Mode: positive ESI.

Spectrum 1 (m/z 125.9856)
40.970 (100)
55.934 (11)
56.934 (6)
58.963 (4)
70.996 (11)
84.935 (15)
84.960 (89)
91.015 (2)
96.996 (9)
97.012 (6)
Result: Reads as inorganic or metal-containing ion. RT = 129 s

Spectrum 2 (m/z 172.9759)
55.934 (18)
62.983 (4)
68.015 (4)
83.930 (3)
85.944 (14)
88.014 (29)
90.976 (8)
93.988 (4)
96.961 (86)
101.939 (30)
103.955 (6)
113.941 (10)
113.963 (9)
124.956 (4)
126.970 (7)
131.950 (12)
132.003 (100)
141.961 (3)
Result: Reads as inorganic or metal-containing ion. RT = 132 s

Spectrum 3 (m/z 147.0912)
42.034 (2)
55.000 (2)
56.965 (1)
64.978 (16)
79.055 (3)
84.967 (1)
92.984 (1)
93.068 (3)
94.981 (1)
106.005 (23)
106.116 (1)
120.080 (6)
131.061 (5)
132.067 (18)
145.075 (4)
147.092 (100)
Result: Composition C9H11N2+; not identified further. RT = 139 s

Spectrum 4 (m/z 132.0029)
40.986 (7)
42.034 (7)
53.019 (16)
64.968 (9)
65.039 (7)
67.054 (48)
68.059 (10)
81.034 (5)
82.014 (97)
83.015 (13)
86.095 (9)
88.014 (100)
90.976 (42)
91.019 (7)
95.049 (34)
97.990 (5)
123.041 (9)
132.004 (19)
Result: Probably not a sample metabolite as such: salt cluster ion, C3H4NO2Na2+. A better scan would help confirm this. RT = 141 s

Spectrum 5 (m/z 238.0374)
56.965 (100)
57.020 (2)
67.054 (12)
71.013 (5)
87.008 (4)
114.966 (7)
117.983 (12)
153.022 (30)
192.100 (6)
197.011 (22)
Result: Probably not a sample metabolite as such: calcium adduct ion, CaC9H12NO4+. RT = 142 s

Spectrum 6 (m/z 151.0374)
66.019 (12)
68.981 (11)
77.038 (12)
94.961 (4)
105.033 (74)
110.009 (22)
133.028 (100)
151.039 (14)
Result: C8H7O3+; most likely C8H6O3 as [M+H]+. No structure assigned. RT = 145 s.
Peak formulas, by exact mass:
  77.038: C6H5+ loss of C2H2O3
  105.033: C7H5O+ loss of CH2O2
  133.028: C8H5O2+ loss of H2O
  151.039: C8H7O3+ (precursor)

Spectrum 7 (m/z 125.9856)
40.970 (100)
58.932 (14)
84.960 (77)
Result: Reads as inorganic or metal-containing ion. A better scan would help confirm this. RT = 150 s

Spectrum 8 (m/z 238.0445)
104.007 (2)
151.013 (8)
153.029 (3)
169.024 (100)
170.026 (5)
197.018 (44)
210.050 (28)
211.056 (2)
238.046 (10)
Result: Ranked ion formulas (unconfirmed): C9H8N3O5+ (73% of fragment height). If right, neutral C9H7N3O5, [M+H]+. Under C9H8N3O5+: main product ions: 210.050 C8H8N3O4+, 197.018 C7H5N2O5+, 169.024 C6H5N2O4+. Precursor loses CO to 210.050. RT = 157 s

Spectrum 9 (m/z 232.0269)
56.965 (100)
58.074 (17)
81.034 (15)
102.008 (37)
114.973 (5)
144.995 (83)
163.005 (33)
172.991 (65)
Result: Probably not a sample metabolite as such: calcium adduct ion, CaC10H10NO3+. RT = 158 s

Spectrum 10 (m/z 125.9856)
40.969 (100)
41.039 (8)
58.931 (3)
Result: Reads as inorganic or metal-containing ion. A better scan would help confirm this. RT = 162 s

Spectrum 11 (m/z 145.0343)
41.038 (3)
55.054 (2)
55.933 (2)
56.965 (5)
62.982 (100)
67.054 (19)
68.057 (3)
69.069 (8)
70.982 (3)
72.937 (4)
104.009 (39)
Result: Reads as inorganic or metal-containing ion. A better scan would help confirm this. RT = 163 s

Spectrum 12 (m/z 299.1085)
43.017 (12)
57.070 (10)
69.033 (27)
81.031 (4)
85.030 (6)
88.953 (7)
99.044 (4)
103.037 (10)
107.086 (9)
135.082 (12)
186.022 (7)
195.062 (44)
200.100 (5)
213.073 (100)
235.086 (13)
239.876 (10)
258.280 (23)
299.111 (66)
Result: Tentatively 3R-[3R-(3R-Hydroxybutyryloxy)-butyryloxy)buteric acid, CC(O)CC(=O)OC(C)CC(=O)OC(C)CC(=O)O (C12H20O7, [M+Na]+). RT = 172 s.
Peak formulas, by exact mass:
  43.017: C2H3O+
  57.070: C4H9+
  69.033: C4H5O+
  81.031: C3H6NaO+
  107.086: C8H11+
  195.062: C8H12NaO4+
  213.073: C8H14NaO5+ loss of C4H6O2
  299.111: C12H20NaO7+ (precursor)
Ranked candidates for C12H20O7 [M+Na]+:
  0.66 3R-[3R-(3R-Hydroxybutyryloxy)-butyryloxy)buteric acid, CC(O)CC(=O)OC(C)CC(=O)OC(C)CC(=O)O
  0.34 something else

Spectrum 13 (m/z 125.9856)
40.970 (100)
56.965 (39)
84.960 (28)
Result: Probably not a sample metabolite as such: calcium adduct ion, CaC3H4NO2+. RT = 177 s

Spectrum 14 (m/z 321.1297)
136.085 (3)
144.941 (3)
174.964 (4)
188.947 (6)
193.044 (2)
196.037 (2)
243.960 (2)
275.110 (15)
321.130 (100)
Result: Best ion formula, uncertain: C15H22NaO6+. A better scan would help confirm this. RT = 177 s

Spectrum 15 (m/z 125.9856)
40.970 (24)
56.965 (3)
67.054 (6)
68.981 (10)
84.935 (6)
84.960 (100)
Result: Reads as inorganic or metal-containing ion. RT = 178 s

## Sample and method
Species: Phaeobacter piscinae
Instrument: 6540 Q-TOF LC/MS
Study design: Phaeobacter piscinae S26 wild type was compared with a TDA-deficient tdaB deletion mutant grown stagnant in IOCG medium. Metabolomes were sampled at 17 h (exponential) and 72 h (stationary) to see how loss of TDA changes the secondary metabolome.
Genotype: wild type
Time: 72 h
Genome: PRJNA266107
Strain: S26
Dataset: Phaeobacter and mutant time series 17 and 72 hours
